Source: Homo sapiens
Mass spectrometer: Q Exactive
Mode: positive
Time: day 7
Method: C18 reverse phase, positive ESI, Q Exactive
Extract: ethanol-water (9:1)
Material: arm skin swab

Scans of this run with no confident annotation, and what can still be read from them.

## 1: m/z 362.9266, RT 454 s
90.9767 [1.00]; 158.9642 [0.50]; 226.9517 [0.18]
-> Reads as inorganic or metal-containing ion. Confidence 0.80.

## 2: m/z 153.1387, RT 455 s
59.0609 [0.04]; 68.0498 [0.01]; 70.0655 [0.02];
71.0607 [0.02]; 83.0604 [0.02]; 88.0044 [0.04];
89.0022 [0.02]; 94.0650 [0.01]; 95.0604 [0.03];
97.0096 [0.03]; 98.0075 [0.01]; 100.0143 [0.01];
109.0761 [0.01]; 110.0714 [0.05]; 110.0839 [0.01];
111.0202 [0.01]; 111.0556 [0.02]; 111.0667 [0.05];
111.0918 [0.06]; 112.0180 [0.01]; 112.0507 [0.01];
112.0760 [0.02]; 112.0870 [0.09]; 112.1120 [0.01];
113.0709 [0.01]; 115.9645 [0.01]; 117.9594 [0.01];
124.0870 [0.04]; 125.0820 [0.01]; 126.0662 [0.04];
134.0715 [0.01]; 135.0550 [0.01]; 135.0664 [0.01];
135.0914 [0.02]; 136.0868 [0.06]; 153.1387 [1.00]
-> Tentative composition C9H17N2+. A better scan would help confirm this.

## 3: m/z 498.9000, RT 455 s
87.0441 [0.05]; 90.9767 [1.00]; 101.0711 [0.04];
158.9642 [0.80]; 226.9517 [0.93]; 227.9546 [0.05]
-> Probably not a sample metabolite as such: salt cluster ion, C7H3O10F6Na6+. Confidence 0.96.

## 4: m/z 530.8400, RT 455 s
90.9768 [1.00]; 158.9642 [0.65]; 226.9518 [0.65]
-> Probably not a sample metabolite as such: salt cluster ion, C5H9O12Cl2Na7K+. Confidence 0.85.

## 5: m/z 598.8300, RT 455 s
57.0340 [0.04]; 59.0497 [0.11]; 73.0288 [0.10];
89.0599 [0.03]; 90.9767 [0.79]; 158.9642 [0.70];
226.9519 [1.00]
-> Reads as inorganic or metal-containing ion. Confidence 0.80.

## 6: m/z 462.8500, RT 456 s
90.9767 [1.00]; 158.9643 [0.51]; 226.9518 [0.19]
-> Probably not a sample metabolite as such: salt cluster ion, C4H8O10Cl2Na6K+. Confidence 0.87.

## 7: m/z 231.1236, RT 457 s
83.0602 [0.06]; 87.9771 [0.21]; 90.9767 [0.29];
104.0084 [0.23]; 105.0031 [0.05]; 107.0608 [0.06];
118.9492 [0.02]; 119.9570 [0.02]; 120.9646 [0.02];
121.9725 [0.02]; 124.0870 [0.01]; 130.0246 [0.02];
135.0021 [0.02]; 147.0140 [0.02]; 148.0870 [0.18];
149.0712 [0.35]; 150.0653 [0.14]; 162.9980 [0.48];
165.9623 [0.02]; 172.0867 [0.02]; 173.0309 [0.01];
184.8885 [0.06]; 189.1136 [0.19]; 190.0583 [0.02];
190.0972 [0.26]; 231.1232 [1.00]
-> Composition C12H15N4O+; not identified further. A better scan would help confirm this.

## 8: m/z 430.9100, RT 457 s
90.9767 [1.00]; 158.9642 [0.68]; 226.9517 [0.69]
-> Reads as inorganic or metal-containing ion. Confidence 0.80.

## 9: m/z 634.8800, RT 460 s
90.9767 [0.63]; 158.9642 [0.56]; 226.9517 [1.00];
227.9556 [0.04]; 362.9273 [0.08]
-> Reads as inorganic or metal-containing ion. Confidence 0.80.

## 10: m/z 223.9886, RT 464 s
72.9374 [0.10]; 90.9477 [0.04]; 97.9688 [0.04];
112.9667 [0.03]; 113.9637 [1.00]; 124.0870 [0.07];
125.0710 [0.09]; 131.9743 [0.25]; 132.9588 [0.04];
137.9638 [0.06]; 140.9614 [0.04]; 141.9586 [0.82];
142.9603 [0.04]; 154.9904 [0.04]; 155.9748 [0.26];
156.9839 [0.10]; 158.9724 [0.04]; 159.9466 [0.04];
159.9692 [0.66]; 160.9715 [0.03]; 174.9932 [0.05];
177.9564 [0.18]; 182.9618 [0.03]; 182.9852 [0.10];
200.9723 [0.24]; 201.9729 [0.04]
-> Reads as inorganic or metal-containing ion. Confidence 0.80.

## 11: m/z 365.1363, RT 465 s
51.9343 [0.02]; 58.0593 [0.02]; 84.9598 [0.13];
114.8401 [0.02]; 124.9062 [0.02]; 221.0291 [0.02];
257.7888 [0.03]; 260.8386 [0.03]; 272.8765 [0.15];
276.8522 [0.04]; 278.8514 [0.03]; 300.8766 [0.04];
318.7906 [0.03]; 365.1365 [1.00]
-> Tentative composition C20H22NaO5+. This ion alone may not settle the call.

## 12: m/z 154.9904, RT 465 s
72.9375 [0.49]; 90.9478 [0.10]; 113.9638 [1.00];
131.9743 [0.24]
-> Reads as inorganic or metal-containing ion. Confidence 0.80.

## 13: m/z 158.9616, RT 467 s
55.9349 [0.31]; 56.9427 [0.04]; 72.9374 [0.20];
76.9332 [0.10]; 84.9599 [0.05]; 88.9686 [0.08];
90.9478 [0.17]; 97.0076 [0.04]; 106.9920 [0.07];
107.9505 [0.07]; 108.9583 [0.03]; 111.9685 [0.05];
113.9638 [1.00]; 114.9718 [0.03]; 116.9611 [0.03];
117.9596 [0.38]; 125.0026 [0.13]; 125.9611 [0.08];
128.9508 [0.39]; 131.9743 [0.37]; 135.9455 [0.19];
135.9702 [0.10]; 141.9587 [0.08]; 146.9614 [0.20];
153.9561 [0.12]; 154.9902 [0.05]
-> Reads as inorganic or metal-containing ion. Confidence 0.80.

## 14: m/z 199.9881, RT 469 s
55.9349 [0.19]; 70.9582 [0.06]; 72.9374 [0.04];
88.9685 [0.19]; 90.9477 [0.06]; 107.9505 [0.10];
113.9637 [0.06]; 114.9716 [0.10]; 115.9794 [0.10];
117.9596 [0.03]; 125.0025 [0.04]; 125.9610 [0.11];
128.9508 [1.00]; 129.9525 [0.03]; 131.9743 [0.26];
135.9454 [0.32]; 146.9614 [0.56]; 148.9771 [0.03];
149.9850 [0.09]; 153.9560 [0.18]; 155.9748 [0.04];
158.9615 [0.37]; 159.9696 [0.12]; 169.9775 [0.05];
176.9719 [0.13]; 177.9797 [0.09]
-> Reads as inorganic or metal-containing ion. Confidence 0.80.

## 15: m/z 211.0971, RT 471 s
84.9598 [0.05]; 86.9560 [0.04]; 88.9527 [0.16];
105.0336 [0.53] C7H5O+; 106.0370 [0.04]; 106.9634 [0.03];
113.9638 [0.04]; 128.9509 [0.07]; 129.9792 [0.04];
146.9613 [0.05]; 147.9696 [0.03]; 147.9896 [0.07];
149.0599 [1.00] C9H9O2+ (loss of C2H6O2); 150.0634 [0.11]; 168.0769 [0.03];
170.9853 [0.04]; 187.9169 [0.04]; 193.9298 [0.04]
-> C11H15O4+; most likely C11H14O4 as [M+H]+. No structure assigned. A better scan would help confirm this. Confidence 0.86.
Structure candidates for C11H14O4 [M+H]+, most likely first: 0.20 2-(2-Hydroxyethoxy)ethyl benzoate, O=C(OCCOCCO)c1ccccc1; 0.80 something else

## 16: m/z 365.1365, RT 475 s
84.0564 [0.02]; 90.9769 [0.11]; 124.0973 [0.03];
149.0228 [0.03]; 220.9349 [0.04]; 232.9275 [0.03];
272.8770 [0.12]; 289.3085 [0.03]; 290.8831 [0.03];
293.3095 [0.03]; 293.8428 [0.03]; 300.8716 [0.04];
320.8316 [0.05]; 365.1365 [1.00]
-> Tentative composition C20H22NaO5+. This ion alone may not settle the call.
